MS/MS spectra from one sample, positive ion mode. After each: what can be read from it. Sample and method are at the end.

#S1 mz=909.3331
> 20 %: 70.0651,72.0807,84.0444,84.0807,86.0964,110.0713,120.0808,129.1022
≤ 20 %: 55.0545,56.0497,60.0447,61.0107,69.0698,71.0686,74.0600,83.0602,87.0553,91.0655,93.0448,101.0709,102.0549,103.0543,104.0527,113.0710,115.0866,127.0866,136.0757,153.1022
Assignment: Small ions: 136.0757 C8H10NO+, 129.1022 C6H13N2O+, 120.0808 C8H10N+, 110.0713 C5H8N3+, 102.0549 C4H8NO2+, 86.0964 C5H12N+, 84.0807 C5H10N+, 84.0444 C4H6NO+, 74.0600 C3H8NO+, 72.0807 C4H10N+, 70.0651 C4H8N+, 69.0698 C5H9+, 56.0497 C3H6N+, 55.0545 C4H7+. Possible markers: 120.0808 (phenylalanine immonium), 110.0713 (histidine immonium), 86.0964 (leucine or isoleucine immonium). Formula: undetermined. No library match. Observed at 5.1 min.

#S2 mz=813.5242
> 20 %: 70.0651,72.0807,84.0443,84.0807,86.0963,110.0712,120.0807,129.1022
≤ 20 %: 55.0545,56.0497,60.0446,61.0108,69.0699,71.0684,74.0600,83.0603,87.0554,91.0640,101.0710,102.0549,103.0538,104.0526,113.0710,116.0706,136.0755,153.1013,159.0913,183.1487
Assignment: Small ions: 136.0755 C8H10NO+, 129.1022 C6H13N2O+, 120.0807 C8H10N+, 110.0712 C5H8N3+, 102.0549 C4H8NO2+, 86.0963 C5H12N+, 84.0807 C5H10N+, 84.0443 C4H6NO+, 74.0600 C3H8NO+, 72.0807 C4H10N+, 70.0651 C4H8N+, 69.0699 C5H9+, 56.0497 C3H6N+, 55.0545 C4H7+. Possible markers: 120.0807 (phenylalanine immonium), 110.0712 (histidine immonium), 84.0807 (lysine or pipecolate immonium). Formula: undetermined. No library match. Observed at 5.2 min.

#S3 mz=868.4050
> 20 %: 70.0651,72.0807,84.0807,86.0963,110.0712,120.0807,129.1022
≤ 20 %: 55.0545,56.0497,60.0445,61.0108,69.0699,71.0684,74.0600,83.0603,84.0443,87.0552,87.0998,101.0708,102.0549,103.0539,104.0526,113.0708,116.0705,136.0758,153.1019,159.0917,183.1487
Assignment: Small ions: 136.0758 C8H10NO+, 129.1022 C6H13N2O+, 120.0807 C8H10N+, 110.0712 C5H8N3+, 102.0549 C4H8NO2+, 86.0963 C5H12N+, 84.0807 C5H10N+, 84.0443 C4H6NO+, 83.0603 C4H7N2+, 74.0600 C3H8NO+, 72.0807 C4H10N+, 70.0651 C4H8N+, 69.0699 C5H9+, 56.0497 C3H6N+, 55.0545 C4H7+. Possible markers: 120.0807 (phenylalanine immonium), 110.0712 (histidine immonium), 86.0963 (leucine or isoleucine immonium). Formula: undetermined. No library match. Observed at 5.2 min.

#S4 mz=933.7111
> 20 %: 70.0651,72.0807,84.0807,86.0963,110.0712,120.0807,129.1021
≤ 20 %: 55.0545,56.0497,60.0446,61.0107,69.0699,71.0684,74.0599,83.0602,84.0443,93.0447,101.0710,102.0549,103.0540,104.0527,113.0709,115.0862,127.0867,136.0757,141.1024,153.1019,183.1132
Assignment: Small ions: 136.0757 C8H10NO+, 129.1021 C6H13N2O+, 120.0807 C8H10N+, 110.0712 C5H8N3+, 102.0549 C4H8NO2+, 101.0710 C4H9N2O+, 86.0963 C5H12N+, 84.0807 C5H10N+, 84.0443 C4H6NO+, 83.0602 C4H7N2+, 74.0599 C3H8NO+, 72.0807 C4H10N+, 70.0651 C4H8N+, 69.0699 C5H9+, 56.0497 C3H6N+, 55.0545 C4H7+. Possible markers: 120.0807 (phenylalanine immonium), 110.0712 (histidine immonium), 86.0963 (leucine or isoleucine immonium). Formula: undetermined. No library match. Observed at 5.2 min.

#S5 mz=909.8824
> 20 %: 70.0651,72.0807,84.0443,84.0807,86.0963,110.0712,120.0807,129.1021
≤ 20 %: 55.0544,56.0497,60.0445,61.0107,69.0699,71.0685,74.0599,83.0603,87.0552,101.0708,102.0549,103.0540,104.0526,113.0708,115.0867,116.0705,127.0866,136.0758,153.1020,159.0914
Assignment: Small ions: 136.0758 C8H10NO+, 129.1021 C6H13N2O+, 120.0807 C8H10N+, 110.0712 C5H8N3+, 102.0549 C4H8NO2+, 101.0708 C4H9N2O+, 86.0963 C5H12N+, 84.0807 C5H10N+, 84.0443 C4H6NO+, 74.0599 C3H8NO+, 72.0807 C4H10N+, 70.0651 C4H8N+, 56.0497 C3H6N+, 55.0544 C4H7+. Possible markers: 120.0807 (phenylalanine immonium), 110.0712 (histidine immonium), 86.0963 (leucine or isoleucine immonium). Formula: undetermined. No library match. Observed at 5.2 min.

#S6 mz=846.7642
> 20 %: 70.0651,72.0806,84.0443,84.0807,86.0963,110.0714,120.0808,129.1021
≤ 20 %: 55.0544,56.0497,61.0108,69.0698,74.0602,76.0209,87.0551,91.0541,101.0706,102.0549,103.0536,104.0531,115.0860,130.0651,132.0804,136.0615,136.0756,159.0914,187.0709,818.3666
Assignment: Small ions: 159.0914 C10H11N2+, 136.0756 C8H10NO+, 136.0615 C5H6N5+, 132.0804 C9H10N+, 130.0651 C9H8N+, 129.1021 C6H13N2O+, 120.0808 C8H10N+, 110.0714 C5H8N3+, 102.0549 C4H8NO2+, 101.0706 C4H9N2O+, 86.0963 C5H12N+, 84.0807 C5H10N+, 84.0443 C4H6NO+, 74.0602 C3H8NO+, 72.0806 C4H10N+, 70.0651 C4H8N+, 69.0698 C5H9+, 56.0497 C3H6N+, 55.0544 C4H7+. Possible markers: 120.0808 (phenylalanine immonium), 110.0714 (histidine immonium), 86.0963 (leucine or isoleucine immonium). Formula: undetermined. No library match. Observed at 5.2 min.

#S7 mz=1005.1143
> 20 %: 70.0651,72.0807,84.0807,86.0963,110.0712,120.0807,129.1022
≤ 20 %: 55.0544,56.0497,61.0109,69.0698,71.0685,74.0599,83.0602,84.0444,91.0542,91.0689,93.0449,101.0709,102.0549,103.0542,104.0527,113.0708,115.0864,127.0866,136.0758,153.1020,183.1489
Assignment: Small ions: 136.0758 C8H10NO+, 129.1022 C6H13N2O+, 120.0807 C8H10N+, 110.0712 C5H8N3+, 102.0549 C4H8NO2+, 86.0963 C5H12N+, 84.0807 C5H10N+, 84.0444 C4H6NO+, 74.0599 C3H8NO+, 72.0807 C4H10N+, 70.0651 C4H8N+, 69.0698 C5H9+, 56.0497 C3H6N+, 55.0544 C4H7+. Possible markers: 120.0807 (phenylalanine immonium), 110.0712 (histidine immonium), 86.0963 (leucine or isoleucine immonium). Formula: undetermined. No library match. Observed at 5.2 min.

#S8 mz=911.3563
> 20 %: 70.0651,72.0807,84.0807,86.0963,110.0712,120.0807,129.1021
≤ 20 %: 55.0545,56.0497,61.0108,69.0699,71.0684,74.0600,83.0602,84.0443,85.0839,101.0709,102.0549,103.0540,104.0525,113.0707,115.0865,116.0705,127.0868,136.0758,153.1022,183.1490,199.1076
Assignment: Small ions: 136.0758 C8H10NO+, 129.1021 C6H13N2O+, 120.0807 C8H10N+, 110.0712 C5H8N3+, 102.0549 C4H8NO2+, 101.0709 C4H9N2O+, 86.0963 C5H12N+, 84.0807 C5H10N+, 84.0443 C4H6NO+, 83.0602 C4H7N2+, 74.0600 C3H8NO+, 72.0807 C4H10N+, 70.0651 C4H8N+, 56.0497 C3H6N+, 55.0545 C4H7+. Possible markers: 120.0807 (phenylalanine immonium), 110.0712 (histidine immonium), 86.0963 (leucine or isoleucine immonium). Formula: undetermined. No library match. Observed at 5.2 min.

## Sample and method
Species: Mus musculus
Acquired on: Q Exactive
This injection: material: kidney; genotype: Baat knockout; extract: 70% methanol
Study: BAAT knockout mouse metabolome
